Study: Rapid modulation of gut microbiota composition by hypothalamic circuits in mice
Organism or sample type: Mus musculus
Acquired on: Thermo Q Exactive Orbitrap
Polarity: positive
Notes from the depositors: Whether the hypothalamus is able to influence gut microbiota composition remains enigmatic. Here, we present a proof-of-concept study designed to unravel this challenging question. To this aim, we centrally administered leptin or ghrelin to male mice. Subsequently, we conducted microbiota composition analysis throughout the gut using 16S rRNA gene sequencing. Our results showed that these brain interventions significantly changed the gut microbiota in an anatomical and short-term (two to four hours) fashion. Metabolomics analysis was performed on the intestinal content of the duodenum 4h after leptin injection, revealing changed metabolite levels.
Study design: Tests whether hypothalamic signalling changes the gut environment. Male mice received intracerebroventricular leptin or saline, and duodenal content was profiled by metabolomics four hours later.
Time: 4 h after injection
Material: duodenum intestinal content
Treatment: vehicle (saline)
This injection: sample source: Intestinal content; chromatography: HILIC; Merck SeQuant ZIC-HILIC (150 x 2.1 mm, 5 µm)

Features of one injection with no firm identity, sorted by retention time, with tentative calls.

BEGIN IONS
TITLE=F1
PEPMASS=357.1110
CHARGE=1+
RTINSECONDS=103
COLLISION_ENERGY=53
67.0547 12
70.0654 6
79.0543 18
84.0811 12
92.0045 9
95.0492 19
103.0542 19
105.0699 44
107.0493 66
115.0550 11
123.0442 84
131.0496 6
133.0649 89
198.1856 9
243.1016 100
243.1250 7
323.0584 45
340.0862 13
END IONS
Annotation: Ion formula C15H21N2O6S+; adduct and structure open. Another ion of the same compound would help confirm this.
Peak formulas, by exact mass: 340.0862 = C15H18NO6S+; 133.0649 = C9H9O+; 131.0496 = C9H7O+; 123.0442 = C7H7O2+; 115.0550 = C9H7+; 107.0493 = C7H7O+; 105.0699 = C8H9+; 103.0542 = C8H7+; 95.0492 = C6H7O+; 84.0811 = C5H10N+; 79.0543 = C6H7+; 70.0654 = C4H8N+; 67.0547 = C5H7+

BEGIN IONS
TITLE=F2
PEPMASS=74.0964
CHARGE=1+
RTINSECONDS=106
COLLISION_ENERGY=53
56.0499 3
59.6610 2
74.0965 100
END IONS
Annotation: Ion formula C4H12N+; adduct and structure open. A better scan would help confirm this.

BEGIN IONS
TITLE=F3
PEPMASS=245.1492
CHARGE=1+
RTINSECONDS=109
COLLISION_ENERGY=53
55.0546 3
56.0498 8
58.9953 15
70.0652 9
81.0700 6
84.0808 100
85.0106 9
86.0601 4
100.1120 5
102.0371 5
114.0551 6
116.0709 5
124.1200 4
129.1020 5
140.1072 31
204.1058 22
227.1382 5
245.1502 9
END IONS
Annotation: Fragments with one fitting formula: 140.1072 C8H14NO+, 129.1020 C6H13N2O+, 114.0551 C5H8NO2+, 84.0808 C5H10N+, 81.0700 C6H9+, 70.0652 C4H8N+, 56.0498 C3H6N+. Often a marker: 84.0808 (lysine or pipecolate immonium); isomers are possible. No formula scored well. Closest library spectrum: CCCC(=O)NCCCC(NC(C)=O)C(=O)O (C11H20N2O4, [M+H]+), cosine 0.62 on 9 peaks; too weak to name it.

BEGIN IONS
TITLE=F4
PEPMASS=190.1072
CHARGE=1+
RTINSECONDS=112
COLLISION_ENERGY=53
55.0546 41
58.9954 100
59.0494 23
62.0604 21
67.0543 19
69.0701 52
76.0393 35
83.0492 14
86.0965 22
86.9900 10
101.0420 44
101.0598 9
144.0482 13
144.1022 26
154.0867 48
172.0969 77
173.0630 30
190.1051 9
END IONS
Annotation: Ion formula C8H16NO4+; adduct and structure open.
Peak formulas, by exact mass: 172.0969 = C8H14NO3+; 154.0867 = C8H12NO2+; 144.1022 = C7H14NO2+; 101.0598 = C5H9O2+; 86.0965 = C5H12N+; 83.0492 = C5H7O+; 76.0393 = C2H6NO2+; 69.0701 = C5H9+; 67.0543 = C5H7+; 62.0604 = C2H8NO+; 59.0494 = C3H7O+; 55.0546 = C4H7+

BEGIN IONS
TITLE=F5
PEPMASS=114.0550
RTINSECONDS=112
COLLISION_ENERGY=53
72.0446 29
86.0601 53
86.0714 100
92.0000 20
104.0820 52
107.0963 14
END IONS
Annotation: Likely formula C5H7NO2 ([M+H]+, ion C5H8NO2+). The spectrum may be mixed.

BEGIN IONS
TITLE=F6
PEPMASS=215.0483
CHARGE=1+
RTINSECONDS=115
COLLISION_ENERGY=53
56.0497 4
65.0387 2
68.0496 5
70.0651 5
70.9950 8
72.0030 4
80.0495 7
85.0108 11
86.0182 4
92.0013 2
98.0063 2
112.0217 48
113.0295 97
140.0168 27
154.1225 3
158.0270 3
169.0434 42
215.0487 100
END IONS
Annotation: Likely 2-[[2-(4-methyl-1,3-thiazol-5-yl)acetyl]amino]acetic acid, Cc1ncsc1CC(=O)NCC(=O)O (C8H10N2O3S, [M+H]+). Likely class: Carboxylic acids and derivatives.
Peak formulas, by exact mass: 215.0487 = precursor; 169.0434 = C7H9N2OS+; 140.0168 = C6H6NOS+; 112.0217 = C5H6NS+; 85.0108 = C4H5S+; 80.0495 = C5H6N+; 70.9950 = C3H3S+; 70.0651 = C4H8N+; 68.0496 = C4H6N+; 56.0497 = C3H6N+
Candidates for C8H10N2O3S [M+H]+, with the chance of each: 72% 2-[[2-(4-methyl-1,3-thiazol-5-yl)acetyl]amino]acetic acid, Cc1ncsc1CC(=O)NCC(=O)O; 28% other

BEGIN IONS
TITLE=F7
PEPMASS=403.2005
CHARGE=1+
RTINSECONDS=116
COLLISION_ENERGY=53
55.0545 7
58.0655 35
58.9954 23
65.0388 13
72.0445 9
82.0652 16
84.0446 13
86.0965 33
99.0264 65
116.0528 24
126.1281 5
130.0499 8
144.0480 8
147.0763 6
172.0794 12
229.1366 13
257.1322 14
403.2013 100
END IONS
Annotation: Fragments with one fitting formula: 147.0763 C5H11N2O3+, 130.0499 C5H8NO3+, 126.1281 C8H16N+, 86.0965 C5H12N+, 84.0446 C4H6NO+, 82.0652 C5H8N+, 72.0445 C3H6NO+, 65.0388 C5H5+, 58.0655 C3H8N+, 55.0545 C4H7+. Often a marker: 86.0965 (leucine or isoleucine immonium), 84.0446 (glutamate or glutamine fragment); isomers are possible. Tentative formulas, best first: C17H31N4O5S+ 0.38. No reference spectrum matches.

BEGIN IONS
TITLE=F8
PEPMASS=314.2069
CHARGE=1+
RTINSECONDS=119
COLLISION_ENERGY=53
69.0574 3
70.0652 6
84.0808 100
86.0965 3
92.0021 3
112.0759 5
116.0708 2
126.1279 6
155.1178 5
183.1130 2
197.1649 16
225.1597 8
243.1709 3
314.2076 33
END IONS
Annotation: Fragments with one fitting formula: 126.1279 C8H16N+, 84.0808 C5H10N+, 70.0652 C4H8N+. Often a marker: 84.0808 (lysine or pipecolate immonium); isomers are possible. Tentative formulas, best first: C15H28N3O4+ 0.21. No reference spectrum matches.

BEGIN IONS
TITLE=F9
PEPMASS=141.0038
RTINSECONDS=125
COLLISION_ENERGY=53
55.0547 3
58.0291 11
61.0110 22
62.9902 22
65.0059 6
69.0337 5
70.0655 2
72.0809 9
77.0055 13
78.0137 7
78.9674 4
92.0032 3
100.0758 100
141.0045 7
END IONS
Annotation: No formula scored well. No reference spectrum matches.

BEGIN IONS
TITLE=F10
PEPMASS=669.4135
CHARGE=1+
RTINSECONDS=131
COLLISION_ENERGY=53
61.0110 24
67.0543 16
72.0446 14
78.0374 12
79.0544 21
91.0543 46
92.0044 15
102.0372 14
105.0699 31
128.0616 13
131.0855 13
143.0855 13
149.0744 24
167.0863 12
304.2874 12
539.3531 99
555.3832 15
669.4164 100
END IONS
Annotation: Likely formula C35H60N2O8S ([M+H]+, ion C35H61N2O8S+).
Peak formulas, by exact mass: 669.4164 = precursor; 555.3832 = C30H55N2O5S+; 539.3531 = C29H51N2O5S+; 304.2874 = C20H36N2+•; 167.0863 = C13H11+; 149.0744 = C5H13N2OS+; 143.0855 = C11H11+; 131.0855 = C10H11+; 128.0616 = C10H8+•; 105.0699 = C8H9+; 102.0372 = C4H8NS+; 91.0543 = C7H7+; 79.0544 = C6H7+; 78.0374 = C2H8NS+; 72.0446 = C3H6NO+; 67.0543 = C5H7+; 61.0110 = C2H5S+
Candidates for C35H60N2O8S [M+H]+, with the chance of each: 17% CC(CCC(=O)SCCNC(=O)CCNC(=O)C(O)C(C)(C)CO)C1CCC2C3C(O)CC4CC(O)CCC4(C)C3CC(O)C12C (in silico); 83% other

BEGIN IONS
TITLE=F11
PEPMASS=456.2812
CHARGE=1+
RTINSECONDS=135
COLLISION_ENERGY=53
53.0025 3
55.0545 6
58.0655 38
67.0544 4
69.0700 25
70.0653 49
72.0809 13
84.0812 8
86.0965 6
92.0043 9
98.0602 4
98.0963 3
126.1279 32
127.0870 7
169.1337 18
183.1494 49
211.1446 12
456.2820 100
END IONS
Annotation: Best ion formula, uncertain: C21H38N5O6+. This spectrum alone may not be enough to confirm it.
Peak formulas, by exact mass: 456.2820 = precursor; 211.1446 = C11H19N2O2+; 183.1494 = C10H19N2O+; 169.1337 = C9H17N2O+; 127.0870 = C6H11N2O+; 126.1279 = C8H16N+; 98.0963 = C6H12N+; 98.0602 = C5H8NO+; 86.0965 = C5H12N+; 84.0812 = C5H10N+; 72.0809 = C4H10N+; 70.0653 = C4H8N+; 69.0700 = C5H9+; 67.0544 = C5H7+; 58.0655 = C3H8N+; 55.0545 = C4H7+; 53.0025 = C3HO+

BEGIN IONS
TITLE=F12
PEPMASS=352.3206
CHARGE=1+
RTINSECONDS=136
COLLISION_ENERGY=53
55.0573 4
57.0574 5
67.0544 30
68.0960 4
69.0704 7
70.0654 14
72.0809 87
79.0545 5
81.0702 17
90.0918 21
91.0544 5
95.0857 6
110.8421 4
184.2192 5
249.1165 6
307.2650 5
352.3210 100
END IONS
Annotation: Tentatively 2-(dimethylamino)ethyl (9Z,12Z)-octadeca-9,12-dienoate, CCCCCC=CCC=CCCCCCCCC(=O)OCCN(C)C or a related isomer (C22H41NO2, [M+H]+). Likely class: Fatty Acyls.
Peak formulas, by exact mass: 352.3210 = precursor; 95.0857 = C7H11+; 91.0544 = C7H7+; 90.0918 = C4H12NO+; 81.0702 = C6H9+; 79.0545 = C6H7+; 72.0809 = C4H10N+; 70.0654 = C4H8N+; 69.0704 = C5H9+; 67.0544 = C5H7+
Candidates for C22H41NO2 [M+H]+, with the chance of each: 55% 2-(dimethylamino)ethyl (9Z,12Z)-octadeca-9,12-dienoate, CCCCCC=CCC=CCCCCCCCC(=O)OCCN(C)C; 5% N-(1-hydroxybutan-2-yl)octadeca-9,12-dienamide, CCCCCC=CCC=CCCCCCCCC(=O)NC(CC)CO; 40% other

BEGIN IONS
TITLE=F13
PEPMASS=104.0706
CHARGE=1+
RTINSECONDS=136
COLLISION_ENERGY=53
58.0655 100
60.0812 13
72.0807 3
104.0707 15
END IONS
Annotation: Likely formula C4H9NO2 ([M+H]+, ion C4H10NO2+). Likely class: Carboxylic acids and derivatives.
Peak formulas, by exact mass: 104.0707 = precursor; 60.0812 = C3H10N+; 58.0655 = C3H8N+
Candidates for C4H9NO2 [M+H]+, with the chance of each: 27% Dimethylglycine, CN(C)CC(=O)O; 6% N-Ethylglycine, CCNCC(=O)O; 4% 3-amino-1-hydroxybutan-2-one, CC(N)C(=O)CO; 63% other

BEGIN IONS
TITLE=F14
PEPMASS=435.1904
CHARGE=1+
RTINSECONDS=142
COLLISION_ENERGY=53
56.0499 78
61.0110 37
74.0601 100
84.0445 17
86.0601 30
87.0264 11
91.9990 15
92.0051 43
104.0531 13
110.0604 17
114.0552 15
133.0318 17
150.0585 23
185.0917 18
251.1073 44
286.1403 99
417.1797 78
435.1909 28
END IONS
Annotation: Likely formula C17H30N4O7S ([M+H]+, ion C17H31N4O7S+). Likely class: Carboxylic acids and derivatives.
Peak formulas, by exact mass: 435.1909 = precursor; 417.1797 = C17H29N4O6S+; 286.1403 = C12H20N3O5+; 185.0917 = C8H13N2O3+; 150.0585 = C5H12NO2S+; 133.0318 = C5H9O2S+; 114.0552 = C5H8NO2+; 110.0604 = C6H8NO+; 104.0531 = C4H10NS+; 87.0264 = C4H7S+; 86.0601 = C4H8NO+; 84.0445 = C4H6NO+; 74.0601 = C3H8NO+; 61.0110 = C2H5S+; 56.0499 = C3H6N+

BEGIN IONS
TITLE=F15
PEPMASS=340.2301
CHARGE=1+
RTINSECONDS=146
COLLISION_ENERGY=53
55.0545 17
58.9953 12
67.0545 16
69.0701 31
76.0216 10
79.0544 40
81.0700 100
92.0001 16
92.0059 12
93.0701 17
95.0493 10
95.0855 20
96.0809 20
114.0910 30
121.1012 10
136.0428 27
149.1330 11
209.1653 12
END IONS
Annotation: Tentatively S-[(2E,6E)-farnesyl]-cysteine methyl ester, COC(=O)C(N)CSCC=C(C)CCC=C(C)CCC=C(C)C (C19H33NO2S, [M+H]+). Likely class: Prenol lipids.
Peak formulas, by exact mass: 149.1330 = C11H17+; 136.0428 = C4H10NO2S+; 121.1012 = C9H13+; 114.0910 = C6H12NO+; 96.0809 = C6H10N+; 95.0855 = C7H11+; 95.0493 = C6H7O+; 93.0701 = C7H9+; 81.0700 = C6H9+; 79.0544 = C6H7+; 76.0216 = C2H6NS+; 69.0701 = C5H9+; 67.0545 = C5H7+; 58.9953 = C2H3S+; 55.0545 = C4H7+
Candidates for C19H33NO2S [M+H]+, with the chance of each: 62% S-[(2E,6E)-farnesyl]-cysteine methyl ester, COC(=O)C(N)CSCC=C(C)CCC=C(C)CCC=C(C)C; 5% COC(=O)C(CS)NCC=C(C)CCC=C(C)CCC=C(C)C; 33% other
